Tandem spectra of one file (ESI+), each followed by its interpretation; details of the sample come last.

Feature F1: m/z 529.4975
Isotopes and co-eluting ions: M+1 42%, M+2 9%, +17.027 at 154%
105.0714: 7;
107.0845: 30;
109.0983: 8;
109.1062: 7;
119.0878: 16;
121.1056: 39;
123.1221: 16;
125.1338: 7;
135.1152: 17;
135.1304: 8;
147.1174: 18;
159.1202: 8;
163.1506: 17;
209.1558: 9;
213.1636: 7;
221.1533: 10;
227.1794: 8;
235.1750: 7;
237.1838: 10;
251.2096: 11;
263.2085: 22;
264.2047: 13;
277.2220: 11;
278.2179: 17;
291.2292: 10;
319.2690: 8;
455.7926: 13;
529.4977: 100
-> Fragments with one fitting formula: 147.1174 C11H15+. Elutes at 385 s. Collision energy 20.

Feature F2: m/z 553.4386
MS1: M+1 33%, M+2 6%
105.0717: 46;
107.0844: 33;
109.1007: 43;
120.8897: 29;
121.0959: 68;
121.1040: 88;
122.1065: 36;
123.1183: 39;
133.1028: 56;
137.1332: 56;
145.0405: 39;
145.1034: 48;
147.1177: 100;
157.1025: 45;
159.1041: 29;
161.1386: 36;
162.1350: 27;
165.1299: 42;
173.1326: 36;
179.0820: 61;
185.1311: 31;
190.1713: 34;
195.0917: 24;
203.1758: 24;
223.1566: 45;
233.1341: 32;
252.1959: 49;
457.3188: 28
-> Best ion formula, uncertain: C40H57O+. A better scan would help confirm this. Some main peaks are unassigned, so the spectrum may be mixed. Elutes at 390 s. Collision energy 20.

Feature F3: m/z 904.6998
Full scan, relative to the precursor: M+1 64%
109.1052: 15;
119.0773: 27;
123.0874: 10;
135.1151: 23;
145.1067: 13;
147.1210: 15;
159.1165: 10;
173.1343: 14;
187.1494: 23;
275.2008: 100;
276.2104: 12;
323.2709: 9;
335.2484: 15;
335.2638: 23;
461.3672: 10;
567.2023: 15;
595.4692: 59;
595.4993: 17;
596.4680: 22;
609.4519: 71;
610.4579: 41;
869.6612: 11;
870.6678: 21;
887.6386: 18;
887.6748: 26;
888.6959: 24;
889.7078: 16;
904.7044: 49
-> Best ion formula, uncertain: C57H94NO7+. Estimated probability 0.60. Elutes at 400 s. Collision energy 20.
Assigned peaks: 904.7044 precursor; 887.6748 C57H91O7+ loss of NH3; 870.6678 C57H90O6+•; 869.6612 C57H89O6+ loss of H2O + NH3; 610.4579 C39H62O5+•; 609.4519 C39H61O5+; 596.4680 C38H62NO4+; 595.4993 C39H65NO3+•; 595.4692 C39H63O4+; 323.2709 C24H35+; 276.2104 C18H28O2+•; 275.2008 C18H27O2+; 187.1494 C14H19+; 159.1165 C12H15+

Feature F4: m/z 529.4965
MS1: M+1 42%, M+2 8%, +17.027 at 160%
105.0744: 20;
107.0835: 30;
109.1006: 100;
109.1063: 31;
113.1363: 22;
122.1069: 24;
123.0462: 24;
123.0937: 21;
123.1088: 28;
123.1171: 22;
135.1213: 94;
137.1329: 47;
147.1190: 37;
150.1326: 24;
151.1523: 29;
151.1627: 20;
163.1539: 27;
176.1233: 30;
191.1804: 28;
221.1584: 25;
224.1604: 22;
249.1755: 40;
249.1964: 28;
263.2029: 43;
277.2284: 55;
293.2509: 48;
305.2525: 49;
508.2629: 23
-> Fragments with one fitting formula: 137.1329 C10H17+, 123.1171 C9H15+. Elutes at 387 s. Collision energy 20.

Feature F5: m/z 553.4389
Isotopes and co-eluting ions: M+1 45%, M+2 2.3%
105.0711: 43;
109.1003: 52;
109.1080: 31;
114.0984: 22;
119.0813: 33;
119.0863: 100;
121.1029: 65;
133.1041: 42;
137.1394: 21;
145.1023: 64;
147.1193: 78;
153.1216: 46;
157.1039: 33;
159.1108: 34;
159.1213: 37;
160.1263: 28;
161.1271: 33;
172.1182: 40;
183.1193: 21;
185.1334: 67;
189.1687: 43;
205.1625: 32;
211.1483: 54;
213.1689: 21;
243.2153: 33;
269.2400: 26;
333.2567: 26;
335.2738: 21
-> Best ion formula, uncertain: C40H57O+. Some main peaks are unassigned, so the spectrum may be mixed. Elutes at 391 s. Collision energy 20.

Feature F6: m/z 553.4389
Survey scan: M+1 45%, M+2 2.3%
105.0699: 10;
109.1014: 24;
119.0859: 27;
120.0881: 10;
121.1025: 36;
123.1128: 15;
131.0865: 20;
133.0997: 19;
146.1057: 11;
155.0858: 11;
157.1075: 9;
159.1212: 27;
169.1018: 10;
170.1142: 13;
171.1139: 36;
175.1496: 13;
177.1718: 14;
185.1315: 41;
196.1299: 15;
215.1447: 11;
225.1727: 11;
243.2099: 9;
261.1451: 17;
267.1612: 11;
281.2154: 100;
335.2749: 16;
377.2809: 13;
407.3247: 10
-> Best ion formula, uncertain: C40H57O+. A better scan would help confirm this. Some main peaks are unassigned, so the spectrum may be mixed. Elutes at 391 s. Collision energy 20.

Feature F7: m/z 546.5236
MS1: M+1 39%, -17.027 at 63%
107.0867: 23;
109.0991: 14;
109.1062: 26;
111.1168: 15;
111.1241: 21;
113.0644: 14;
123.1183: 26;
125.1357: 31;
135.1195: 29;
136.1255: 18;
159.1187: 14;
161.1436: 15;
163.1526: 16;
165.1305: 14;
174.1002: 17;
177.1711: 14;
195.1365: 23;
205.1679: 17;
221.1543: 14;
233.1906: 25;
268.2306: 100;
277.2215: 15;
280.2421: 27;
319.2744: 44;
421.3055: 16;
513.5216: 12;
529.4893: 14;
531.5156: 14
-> Fragments with one fitting formula: 111.1168 C8H15+, 107.0867 C8H11+. Elutes at 386 s. Collision energy 20.

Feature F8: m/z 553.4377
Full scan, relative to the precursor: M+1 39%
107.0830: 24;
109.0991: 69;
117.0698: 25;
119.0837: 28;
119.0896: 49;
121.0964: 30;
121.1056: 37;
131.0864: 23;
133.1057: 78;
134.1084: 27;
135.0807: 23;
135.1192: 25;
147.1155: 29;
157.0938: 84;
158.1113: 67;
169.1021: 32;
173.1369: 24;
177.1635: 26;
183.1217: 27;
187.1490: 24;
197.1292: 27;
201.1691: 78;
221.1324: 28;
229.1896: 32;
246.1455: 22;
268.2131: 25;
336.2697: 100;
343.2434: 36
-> Best ion formula, uncertain: C40H57O+. A better scan would help confirm this. Some main peaks are unassigned, so the spectrum may be mixed. Elutes at 389 s. Collision energy 20.

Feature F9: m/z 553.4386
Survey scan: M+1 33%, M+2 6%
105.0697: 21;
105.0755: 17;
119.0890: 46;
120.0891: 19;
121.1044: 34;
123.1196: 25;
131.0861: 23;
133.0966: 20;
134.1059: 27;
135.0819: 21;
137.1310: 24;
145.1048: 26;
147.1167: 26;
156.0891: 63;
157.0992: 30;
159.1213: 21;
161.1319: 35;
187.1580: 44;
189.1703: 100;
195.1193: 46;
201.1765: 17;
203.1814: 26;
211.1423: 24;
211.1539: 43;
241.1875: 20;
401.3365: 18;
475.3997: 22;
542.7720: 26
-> Best ion formula, uncertain: C40H57O+. A better scan would help confirm this. Some main peaks are unassigned, so the spectrum may be mixed. Elutes at 390 s. Collision energy 20.

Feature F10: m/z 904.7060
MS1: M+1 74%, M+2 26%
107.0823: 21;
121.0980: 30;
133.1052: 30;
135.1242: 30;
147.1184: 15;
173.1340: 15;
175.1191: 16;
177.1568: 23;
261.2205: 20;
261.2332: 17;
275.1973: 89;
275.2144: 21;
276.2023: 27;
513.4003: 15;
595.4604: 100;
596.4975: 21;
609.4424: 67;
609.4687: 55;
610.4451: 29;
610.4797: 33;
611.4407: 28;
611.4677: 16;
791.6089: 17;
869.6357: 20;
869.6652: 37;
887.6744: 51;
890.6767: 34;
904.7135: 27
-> Composition C57H94NO7+; not identified further. A better scan would help confirm this. Estimated probability 0.98. Elutes at 400 s. Collision energy 20.
Assigned peaks: 887.6744 C57H91O7+ loss of NH3; 869.6652 C57H89O6+ loss of H2O + NH3; 791.6089 C50H81NO6+•; 611.4677 C39H63O5+; 609.4687 C36H65O7+; 609.4424 C38H59NO5+•; 261.2205 C18H29O+

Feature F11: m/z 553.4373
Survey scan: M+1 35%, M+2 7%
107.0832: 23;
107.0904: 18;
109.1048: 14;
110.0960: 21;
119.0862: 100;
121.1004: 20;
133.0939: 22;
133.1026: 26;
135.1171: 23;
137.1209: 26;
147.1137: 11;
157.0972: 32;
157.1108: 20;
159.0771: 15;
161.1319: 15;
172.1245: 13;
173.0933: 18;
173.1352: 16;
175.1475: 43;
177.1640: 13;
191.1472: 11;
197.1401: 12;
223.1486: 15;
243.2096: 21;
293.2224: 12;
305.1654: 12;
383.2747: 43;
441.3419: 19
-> Best ion formula, uncertain: C40H57O+. A better scan would help confirm this. Elutes at 388 s. Collision energy 20.

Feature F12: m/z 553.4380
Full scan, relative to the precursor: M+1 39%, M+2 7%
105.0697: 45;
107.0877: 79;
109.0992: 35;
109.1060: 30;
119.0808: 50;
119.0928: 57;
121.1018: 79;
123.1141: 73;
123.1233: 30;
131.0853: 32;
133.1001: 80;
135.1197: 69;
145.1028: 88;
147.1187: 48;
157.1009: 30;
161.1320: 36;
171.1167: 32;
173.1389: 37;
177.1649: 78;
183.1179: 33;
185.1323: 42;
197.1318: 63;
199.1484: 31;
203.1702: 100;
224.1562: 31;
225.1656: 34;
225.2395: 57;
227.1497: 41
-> Best ion formula, uncertain: C40H57O+. Some main peaks are unassigned, so the spectrum may be mixed. Elutes at 387 s. Collision energy 20.

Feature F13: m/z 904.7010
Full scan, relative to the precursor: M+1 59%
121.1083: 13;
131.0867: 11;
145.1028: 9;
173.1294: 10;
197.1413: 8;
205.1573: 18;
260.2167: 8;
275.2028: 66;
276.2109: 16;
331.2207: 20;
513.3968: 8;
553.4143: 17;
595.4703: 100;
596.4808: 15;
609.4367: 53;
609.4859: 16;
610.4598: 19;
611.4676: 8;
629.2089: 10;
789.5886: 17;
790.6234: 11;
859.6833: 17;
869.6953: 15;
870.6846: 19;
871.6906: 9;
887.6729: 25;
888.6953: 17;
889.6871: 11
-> Composition C57H94NO7+; not identified further. A better scan would help confirm this. Estimated probability 0.98. Elutes at 401 s. Collision energy 20.
Assigned peaks: 887.6729 C57H91O7+ loss of NH3; 869.6953 C57H91NO5+•; 859.6833 C56H91O6+ loss of CH3NO; 790.6234 C55H82O3+•; 789.5886 C50H79NO6+•; 611.4676 C39H63O5+; 610.4598 C39H62O5+•; 609.4859 C40H65O4+; 609.4367 C38H59NO5+•; 596.4808 C42H62NO+; 595.4703 C39H63O4+; 553.4143 C35H55NO4+•; 205.1573 C14H21O+; 131.0867 C10H11+

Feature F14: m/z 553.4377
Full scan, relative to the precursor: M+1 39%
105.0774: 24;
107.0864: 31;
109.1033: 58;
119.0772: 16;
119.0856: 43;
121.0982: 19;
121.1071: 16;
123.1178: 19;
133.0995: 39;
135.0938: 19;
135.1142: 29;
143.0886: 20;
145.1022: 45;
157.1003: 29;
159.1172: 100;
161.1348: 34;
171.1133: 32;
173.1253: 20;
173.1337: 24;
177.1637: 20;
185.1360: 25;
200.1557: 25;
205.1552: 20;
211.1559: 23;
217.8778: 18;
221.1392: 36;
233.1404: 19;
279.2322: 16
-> Best ion formula, uncertain: C40H57O+. Some main peaks are unassigned, so the spectrum may be mixed. Elutes at 389 s. Collision energy 20.

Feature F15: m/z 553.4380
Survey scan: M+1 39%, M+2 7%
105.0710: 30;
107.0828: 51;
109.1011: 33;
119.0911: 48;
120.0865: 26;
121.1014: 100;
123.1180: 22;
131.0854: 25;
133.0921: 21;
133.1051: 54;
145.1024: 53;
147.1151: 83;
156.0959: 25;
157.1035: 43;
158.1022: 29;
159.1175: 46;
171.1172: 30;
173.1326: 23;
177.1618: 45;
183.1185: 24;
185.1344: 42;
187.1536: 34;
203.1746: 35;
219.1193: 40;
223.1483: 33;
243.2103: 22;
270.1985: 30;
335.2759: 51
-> Best ion formula, uncertain: C40H57O+. Some main peaks are unassigned, so the spectrum may be mixed. Elutes at 387 s. Collision energy 20.

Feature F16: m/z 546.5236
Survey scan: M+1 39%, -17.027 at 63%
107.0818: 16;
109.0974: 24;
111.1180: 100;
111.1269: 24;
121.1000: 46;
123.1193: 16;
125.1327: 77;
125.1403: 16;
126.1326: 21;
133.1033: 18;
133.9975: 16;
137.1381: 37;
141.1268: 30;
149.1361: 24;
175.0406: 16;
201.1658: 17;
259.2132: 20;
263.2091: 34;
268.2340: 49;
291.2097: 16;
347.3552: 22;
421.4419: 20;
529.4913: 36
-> Fragments with one fitting formula: 125.1327 C9H17+, 111.1180 C8H15+. Elutes at 387 s. Collision energy 20.

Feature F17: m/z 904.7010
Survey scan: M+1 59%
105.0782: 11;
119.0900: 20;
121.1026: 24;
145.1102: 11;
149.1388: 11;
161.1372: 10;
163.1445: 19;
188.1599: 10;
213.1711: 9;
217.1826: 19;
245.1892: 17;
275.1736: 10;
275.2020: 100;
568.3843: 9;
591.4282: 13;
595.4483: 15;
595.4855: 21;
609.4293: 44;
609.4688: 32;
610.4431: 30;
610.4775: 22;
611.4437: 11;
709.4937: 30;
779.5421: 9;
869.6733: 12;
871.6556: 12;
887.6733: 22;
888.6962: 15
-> Composition C57H94NO7+; not identified further. A better scan would help confirm this. Estimated probability 0.98. Elutes at 402 s. Collision energy 20.
Assigned peaks: 887.6733 C57H91O7+ loss of NH3; 709.4937 C43H67NO7+•; 610.4431 C38H60NO5+; 609.4688 C36H65O7+; 595.4855 C43H63O+; 595.4483 C34H61NO7+•; 275.2020 C18H27O2+; 245.1892 C17H25O+; 217.1826 C15H23N+•

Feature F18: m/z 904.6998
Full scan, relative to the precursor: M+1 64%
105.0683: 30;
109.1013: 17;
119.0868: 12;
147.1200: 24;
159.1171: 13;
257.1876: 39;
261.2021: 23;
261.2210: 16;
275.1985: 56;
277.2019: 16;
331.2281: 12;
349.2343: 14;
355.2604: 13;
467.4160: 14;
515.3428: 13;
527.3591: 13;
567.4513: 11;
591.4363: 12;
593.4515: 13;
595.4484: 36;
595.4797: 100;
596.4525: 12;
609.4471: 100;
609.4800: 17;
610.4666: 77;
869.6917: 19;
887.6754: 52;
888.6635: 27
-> Composition C57H94NO7+; not identified further. A better scan would help confirm this. Estimated probability 0.98. Elutes at 400 s. Collision energy 20.
Assigned peaks: 887.6754 C57H91O7+ loss of NH3; 869.6917 C57H91NO5+•; 610.4666 C35H64NO7+; 609.4800 C39H63NO4+•; 609.4471 C39H61O5+; 595.4797 C35H65NO6+•; 595.4484 C34H61NO7+•; 591.4363 C39H59O4+; 567.4513 C33H61NO6+•; 527.3591 C32H49NO5+•; 515.3428 C34H45NO3+•; 331.2281 C21H31O3+; 275.1985 C18H27O2+; 261.2210 C18H29O+; 159.1171 C12H15+; 119.0868 C9H11+; 109.1013 C8H13+

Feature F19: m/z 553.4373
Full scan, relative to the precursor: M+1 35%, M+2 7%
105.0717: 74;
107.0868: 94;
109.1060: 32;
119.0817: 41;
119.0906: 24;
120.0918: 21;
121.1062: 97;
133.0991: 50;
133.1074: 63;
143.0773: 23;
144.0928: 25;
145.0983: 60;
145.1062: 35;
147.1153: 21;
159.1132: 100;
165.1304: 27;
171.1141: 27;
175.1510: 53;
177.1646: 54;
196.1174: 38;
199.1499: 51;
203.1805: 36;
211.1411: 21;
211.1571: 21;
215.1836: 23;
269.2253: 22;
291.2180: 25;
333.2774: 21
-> Best ion formula, uncertain: C40H57O+. A better scan would help confirm this. Some main peaks are unassigned, so the spectrum may be mixed. Elutes at 388 s. Collision energy 20.

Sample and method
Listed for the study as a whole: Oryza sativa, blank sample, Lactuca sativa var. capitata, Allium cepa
MS platform: Waters Xevo G2 Q-Tof
This injection: tissue: leaf, stem; growth med: soil (promix and vermiculite); organism: Valerianella locusta
Data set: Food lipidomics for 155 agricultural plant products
